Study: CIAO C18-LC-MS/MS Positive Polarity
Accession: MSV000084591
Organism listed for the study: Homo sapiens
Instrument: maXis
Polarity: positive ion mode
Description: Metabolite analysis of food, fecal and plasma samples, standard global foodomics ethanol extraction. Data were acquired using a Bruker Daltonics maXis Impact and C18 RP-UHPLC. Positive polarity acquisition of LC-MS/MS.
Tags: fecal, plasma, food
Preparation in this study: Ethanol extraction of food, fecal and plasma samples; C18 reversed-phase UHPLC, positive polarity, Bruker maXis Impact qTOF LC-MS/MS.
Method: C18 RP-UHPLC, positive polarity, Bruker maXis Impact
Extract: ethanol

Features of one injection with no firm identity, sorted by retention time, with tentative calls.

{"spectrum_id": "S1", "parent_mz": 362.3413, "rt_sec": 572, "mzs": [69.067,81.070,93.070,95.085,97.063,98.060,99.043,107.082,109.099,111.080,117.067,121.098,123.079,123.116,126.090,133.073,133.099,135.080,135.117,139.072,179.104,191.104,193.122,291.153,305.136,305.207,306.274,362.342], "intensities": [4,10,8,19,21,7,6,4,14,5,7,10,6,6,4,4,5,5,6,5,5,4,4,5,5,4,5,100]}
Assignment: Low-mass fragments fit 135.117 C10H15+, 123.116 C9H15+, 111.080 C7H11O+, 95.085 C7H11+, 93.070 C7H9+, 81.070 C6H9+. No confident formula. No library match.

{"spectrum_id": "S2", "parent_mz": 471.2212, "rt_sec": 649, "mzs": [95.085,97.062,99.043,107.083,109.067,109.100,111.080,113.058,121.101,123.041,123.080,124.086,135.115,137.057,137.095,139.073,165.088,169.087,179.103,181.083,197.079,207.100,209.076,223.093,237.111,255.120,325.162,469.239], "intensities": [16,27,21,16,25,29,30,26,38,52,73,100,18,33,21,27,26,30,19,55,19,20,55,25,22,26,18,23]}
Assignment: Mass differences fit C6H10O4 to 325.162. Low-mass fragments fit 135.115 C10H15+, 124.086 C6H10N3+, 121.101 C9H13+, 111.080 C7H11O+, 109.100 C8H13+, 95.085 C7H11+. No confident formula. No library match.

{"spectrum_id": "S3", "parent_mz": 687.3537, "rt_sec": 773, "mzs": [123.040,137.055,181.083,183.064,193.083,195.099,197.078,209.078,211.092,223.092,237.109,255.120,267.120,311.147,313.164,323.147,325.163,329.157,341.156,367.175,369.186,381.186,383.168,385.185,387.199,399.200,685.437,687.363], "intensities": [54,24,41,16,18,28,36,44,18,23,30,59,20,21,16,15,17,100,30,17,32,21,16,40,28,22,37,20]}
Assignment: Candidate ion formulas, none certain: C32H56NaO14+ (score 0.13, explains 95%). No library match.
